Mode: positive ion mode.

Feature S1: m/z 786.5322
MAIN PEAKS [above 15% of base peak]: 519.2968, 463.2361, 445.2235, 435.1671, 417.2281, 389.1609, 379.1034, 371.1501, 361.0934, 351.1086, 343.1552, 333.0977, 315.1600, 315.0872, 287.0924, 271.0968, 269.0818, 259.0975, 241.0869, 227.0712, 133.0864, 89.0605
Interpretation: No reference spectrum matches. Formula: undetermined. By mass alone: 133.0864 C6H13O3+, 89.0605 C4H9O2+. Possible markers: 133.0864 (polyethylene glycol unit), 89.0605 (polyethylene glycol unit). It comes off at 519 s.

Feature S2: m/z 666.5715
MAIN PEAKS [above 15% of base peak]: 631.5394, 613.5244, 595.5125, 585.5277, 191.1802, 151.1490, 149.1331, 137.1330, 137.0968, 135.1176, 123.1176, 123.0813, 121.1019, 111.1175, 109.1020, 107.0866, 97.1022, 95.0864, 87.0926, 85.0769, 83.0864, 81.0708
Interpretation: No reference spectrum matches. Formula: undetermined. By mass alone: 151.1490 C11H19+, 149.1331 C11H17+, 137.1330 C10H17+, 137.0968 C9H13O+, 135.1176 C10H15+, 123.1176 C9H15+, 123.0813 C8H11O+, 121.1019 C9H13+, 111.1175 C8H15+, 109.1020 C8H13+, 107.0866 C8H11+, 97.1022 C7H13+, 95.0864 C7H11+, 87.0926 C4H11N2+, 85.0769 C4H9N2+, 83.0864 C6H11+, 81.0708 C6H9+. It comes off at 519 s.

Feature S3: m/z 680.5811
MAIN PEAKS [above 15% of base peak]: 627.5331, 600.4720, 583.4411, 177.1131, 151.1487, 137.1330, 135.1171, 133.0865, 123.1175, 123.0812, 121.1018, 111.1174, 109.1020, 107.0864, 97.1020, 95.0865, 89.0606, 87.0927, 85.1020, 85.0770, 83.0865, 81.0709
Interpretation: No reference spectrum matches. Formula: undetermined. By mass alone: 151.1487 C11H19+, 137.1330 C10H17+, 135.1171 C10H15+, 133.0865 C6H13O3+, 123.1175 C9H15+, 123.0812 C8H11O+, 121.1018 C9H13+, 111.1174 C8H15+, 109.1020 C8H13+, 107.0864 C8H11+, 97.1020 C7H13+, 95.0865 C7H11+, 89.0606 C4H9O2+, 87.0927 C4H11N2+, 85.1020 C6H13+, 85.0770 C4H9N2+, 83.0865 C6H11+, 81.0709 C6H9+. Possible markers: 133.0865 (polyethylene glycol unit), 89.0606 (polyethylene glycol unit). It comes off at 520 s.

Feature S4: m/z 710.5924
MAIN PEAKS [above 15% of base peak]: 657.5511, 163.1489 [C12H19+], 151.1486 [C11H19+], 149.1334 [C11H17+], 147.1173 [C11H15+], 137.1336 [C10H17+], 137.0964 [C9H13O+], 135.1175 [C10H15+], 123.1176 [C9H15+], 123.0811 [C8H11O+], 121.1020 [C9H13+], 111.1178 [C8H15+], 111.0814 [C7H11O+], 109.1020 [C8H13+], 109.0657 [C7H9O+], 107.0862 [C8H11+], 97.1021 [C7H13+], 97.0658 [C6H9O+], 95.0864 [C7H11+], 85.0770, 83.0863 [C6H11+], 81.0708 [C6H9+]
Interpretation: C42H80NO7+; most likely C42H76O7 as [M+NH4]+. No structure assigned. It comes off at 521 s.

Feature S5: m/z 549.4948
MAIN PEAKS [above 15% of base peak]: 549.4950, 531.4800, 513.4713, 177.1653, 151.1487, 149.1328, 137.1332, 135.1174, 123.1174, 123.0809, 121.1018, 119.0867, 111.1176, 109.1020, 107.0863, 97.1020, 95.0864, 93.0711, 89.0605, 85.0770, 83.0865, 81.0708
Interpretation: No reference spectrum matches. Formula: undetermined. By mass alone: 151.1487 C11H19+, 149.1328 C11H17+, 137.1332 C10H17+, 135.1174 C10H15+, 123.1174 C9H15+, 123.0809 C8H11O+, 121.1018 C9H13+, 119.0867 C9H11+, 111.1176 C8H15+, 109.1020 C8H13+, 107.0863 C8H11+, 97.1020 C7H13+, 95.0864 C7H11+, 89.0605 C4H9O2+, 85.0770 C4H9N2+, 83.0865 C6H11+, 81.0708 C6H9+. Possible markers: 89.0605 (polyethylene glycol unit). It comes off at 521 s.

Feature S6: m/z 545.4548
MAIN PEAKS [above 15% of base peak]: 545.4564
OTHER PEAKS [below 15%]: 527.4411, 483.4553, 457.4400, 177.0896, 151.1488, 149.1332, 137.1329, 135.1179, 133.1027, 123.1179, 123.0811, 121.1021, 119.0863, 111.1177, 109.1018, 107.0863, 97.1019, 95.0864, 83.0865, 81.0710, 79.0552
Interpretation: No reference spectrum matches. Formula: undetermined. By mass alone: 151.1488 C11H19+, 149.1332 C11H17+, 137.1329 C10H17+, 135.1179 C10H15+, 123.1179 C9H15+, 123.0811 C8H11O+, 121.1021 C9H13+, 119.0863 C9H11+, 111.1177 C8H15+, 109.1018 C8H13+, 107.0863 C8H11+, 97.1019 C7H13+, 95.0864 C7H11+, 83.0865 C6H11+, 79.0552 C6H7+. It comes off at 522 s.

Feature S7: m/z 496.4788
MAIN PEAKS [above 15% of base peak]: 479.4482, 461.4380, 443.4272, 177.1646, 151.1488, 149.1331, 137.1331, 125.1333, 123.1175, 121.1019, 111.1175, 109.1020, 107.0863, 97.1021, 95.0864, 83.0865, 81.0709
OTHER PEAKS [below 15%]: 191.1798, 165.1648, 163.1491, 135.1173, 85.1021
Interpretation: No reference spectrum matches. Formula: undetermined. By mass alone: 165.1648 C12H21+, 163.1491 C12H19+, 151.1488 C11H19+, 149.1331 C11H17+, 137.1331 C10H17+, 135.1173 C10H15+, 125.1333 C9H17+, 123.1175 C9H15+, 121.1019 C9H13+, 111.1175 C8H15+, 109.1020 C8H13+, 107.0863 C8H11+, 97.1021 C7H13+, 95.0864 C7H11+, 85.1021 C6H13+, 83.0865 C6H11+, 81.0709 C6H9+. It comes off at 522 s.

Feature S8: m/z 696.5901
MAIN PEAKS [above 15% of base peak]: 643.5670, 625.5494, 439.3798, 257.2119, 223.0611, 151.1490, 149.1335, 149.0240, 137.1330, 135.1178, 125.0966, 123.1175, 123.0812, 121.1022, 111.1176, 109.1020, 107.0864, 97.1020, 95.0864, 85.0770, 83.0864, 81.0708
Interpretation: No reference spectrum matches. Tentative formulas, best first: C40H78N3O6+ (score 0.08, explains 100%). By mass alone: 151.1490 C11H19+, 149.1335 C11H17+, 137.1330 C10H17+, 135.1178 C10H15+, 125.0966 C8H13O+, 123.1175 C9H15+, 123.0812 C8H11O+, 121.1022 C9H13+, 111.1176 C8H15+, 109.1020 C8H13+, 107.0864 C8H11+, 97.1020 C7H13+, 95.0864 C7H11+, 85.0770 C4H9N2+, 83.0864 C6H11+, 81.0708 C6H9+. It comes off at 524 s.

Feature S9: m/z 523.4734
MAIN PEAKS [above 15% of base peak]: 487.4559, 443.3365, 151.1487 [C11H19+], 137.1332 [C10H17+], 123.1176 [C9H15+], 121.1021 [C9H13+], 111.1175 [C8H15+], 109.1020 [C8H13+], 97.1020 [C7H13+], 95.0864 [C7H11+], 87.0926, 83.0864 [C6H11+], 81.0708 [C6H9+]
OTHER PEAKS [below 15%]: 505.4670, 165.1646 [C12H21+], 163.1489 [C12H19+], 154.9806, 149.1329 [C11H17+], 135.1172 [C10H15+], 125.1334 [C9H17+], 107.0862 [C8H11+], 85.1020 [C6H13+]
Interpretation: Tentative composition C33H63O4+. It comes off at 526 s.

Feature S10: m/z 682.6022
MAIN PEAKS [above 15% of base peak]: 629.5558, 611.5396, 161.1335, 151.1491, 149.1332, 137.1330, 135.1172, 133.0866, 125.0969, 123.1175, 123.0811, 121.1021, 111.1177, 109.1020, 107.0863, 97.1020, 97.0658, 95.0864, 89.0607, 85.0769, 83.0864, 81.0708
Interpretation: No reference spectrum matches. Formula: undetermined. By mass alone: 161.1335 C12H17+, 151.1491 C11H19+, 149.1332 C11H17+, 137.1330 C10H17+, 135.1172 C10H15+, 133.0866 C6H13O3+, 125.0969 C8H13O+, 123.1175 C9H15+, 123.0811 C8H11O+, 121.1021 C9H13+, 111.1177 C8H15+, 109.1020 C8H13+, 107.0863 C8H11+, 97.1020 C7H13+, 97.0658 C6H9O+, 95.0864 C7H11+, 89.0607 C4H9O2+, 85.0769 C4H9N2+, 83.0864 C6H11+, 81.0708 C6H9+. Possible markers: 133.0866 (polyethylene glycol unit), 89.0607 (polyethylene glycol unit). It comes off at 526 s.

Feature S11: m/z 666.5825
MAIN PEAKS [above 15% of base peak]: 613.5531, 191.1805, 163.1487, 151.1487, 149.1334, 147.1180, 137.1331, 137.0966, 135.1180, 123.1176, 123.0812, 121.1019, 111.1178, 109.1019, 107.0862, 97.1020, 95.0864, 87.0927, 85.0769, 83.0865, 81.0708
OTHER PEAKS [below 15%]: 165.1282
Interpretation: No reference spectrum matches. Formula: undetermined. By mass alone: 165.1282 C11H17O+, 163.1487 C12H19+, 151.1487 C11H19+, 149.1334 C11H17+, 147.1180 C11H15+, 137.1331 C10H17+, 137.0966 C9H13O+, 135.1180 C10H15+, 123.1176 C9H15+, 123.0812 C8H11O+, 121.1019 C9H13+, 111.1178 C8H15+, 109.1019 C8H13+, 107.0862 C8H11+, 97.1020 C7H13+, 95.0864 C7H11+, 87.0927 C4H11N2+, 85.0769 C4H9N2+, 83.0865 C6H11+, 81.0708 C6H9+. It comes off at 526 s.

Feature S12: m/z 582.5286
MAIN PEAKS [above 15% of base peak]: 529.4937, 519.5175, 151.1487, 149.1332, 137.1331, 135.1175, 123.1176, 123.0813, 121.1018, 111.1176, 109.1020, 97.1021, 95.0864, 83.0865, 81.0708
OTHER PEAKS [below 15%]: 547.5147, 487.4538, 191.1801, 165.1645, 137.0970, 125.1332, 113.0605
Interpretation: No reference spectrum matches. Tentative formulas, best first: C39H68NO2+ (score 0.38, explains 96%). By mass alone: 165.1645 C12H21+, 151.1487 C11H19+, 149.1332 C11H17+, 137.1331 C10H17+, 137.0970 C9H13O+, 135.1175 C10H15+, 125.1332 C9H17+, 123.1176 C9H15+, 123.0813 C8H11O+, 121.1018 C9H13+, 113.0605 C6H9O2+, 111.1176 C8H15+, 109.1020 C8H13+, 97.1021 C7H13+, 95.0864 C7H11+, 83.0865 C6H11+, 81.0708 C6H9+. It comes off at 528 s.

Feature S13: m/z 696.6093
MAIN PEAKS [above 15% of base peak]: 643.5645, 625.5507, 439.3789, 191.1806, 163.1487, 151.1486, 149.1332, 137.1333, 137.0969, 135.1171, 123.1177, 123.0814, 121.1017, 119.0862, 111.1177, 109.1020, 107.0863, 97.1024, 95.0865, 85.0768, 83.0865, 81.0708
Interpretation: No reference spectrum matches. Tentative formulas, best first: C41H82N3O3S+ (score 0.36, explains 95%). By mass alone: 163.1487 C12H19+, 151.1486 C11H19+, 149.1332 C11H17+, 137.1333 C10H17+, 137.0969 C9H13O+, 135.1171 C10H15+, 123.1177 C9H15+, 123.0814 C8H11O+, 121.1017 C9H13+, 119.0862 C9H11+, 111.1177 C8H15+, 109.1020 C8H13+, 107.0863 C8H11+, 95.0865 C7H11+, 85.0768 C4H9N2+, 83.0865 C6H11+, 81.0708 C6H9+. It comes off at 529 s.

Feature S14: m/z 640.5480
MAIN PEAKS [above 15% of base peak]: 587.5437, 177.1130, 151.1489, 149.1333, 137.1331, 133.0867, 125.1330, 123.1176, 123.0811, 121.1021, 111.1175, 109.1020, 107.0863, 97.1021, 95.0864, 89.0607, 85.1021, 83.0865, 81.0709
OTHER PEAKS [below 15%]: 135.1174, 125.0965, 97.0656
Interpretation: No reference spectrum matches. Formula: undetermined. By mass alone: 151.1489 C11H19+, 149.1333 C11H17+, 137.1331 C10H17+, 135.1174 C10H15+, 133.0867 C6H13O3+, 125.1330 C9H17+, 125.0965 C8H13O+, 123.1176 C9H15+, 123.0811 C8H11O+, 121.1021 C9H13+, 111.1175 C8H15+, 109.1020 C8H13+, 107.0863 C8H11+, 97.1021 C7H13+, 97.0656 C6H9O+, 95.0864 C7H11+, 89.0607 C4H9O2+, 85.1021 C6H13+, 83.0865 C6H11+, 81.0709 C6H9+. Possible markers: 133.0867 (polyethylene glycol unit), 89.0607 (polyethylene glycol unit). It comes off at 530 s.

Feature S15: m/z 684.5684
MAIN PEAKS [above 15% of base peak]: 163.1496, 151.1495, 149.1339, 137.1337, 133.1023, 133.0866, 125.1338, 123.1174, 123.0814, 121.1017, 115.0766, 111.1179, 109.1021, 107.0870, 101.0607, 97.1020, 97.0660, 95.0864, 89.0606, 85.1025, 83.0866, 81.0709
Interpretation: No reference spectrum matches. Formula: undetermined. By mass alone: 163.1496 C12H19+, 151.1495 C11H19+, 137.1337 C10H17+, 133.1023 C10H13+, 133.0866 C6H13O3+, 123.1174 C9H15+, 123.0814 C8H11O+, 121.1017 C9H13+, 111.1179 C8H15+, 109.1021 C8H13+, 101.0607 C5H9O2+, 97.1020 C7H13+, 95.0864 C7H11+, 89.0606 C4H9O2+, 81.0709 C6H9+. Possible markers: 133.0866 (polyethylene glycol unit), 89.0606 (polyethylene glycol unit). It comes off at 530 s.

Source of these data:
The study covers: Epicoccum, Bacillus
MS platform: Q Exactive
Preparation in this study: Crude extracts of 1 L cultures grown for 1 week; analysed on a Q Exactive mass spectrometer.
Time: 1 week
Material: crude extract of culture
Data set: Florida Citrus Strains crude extracts - 02212020
MassIVE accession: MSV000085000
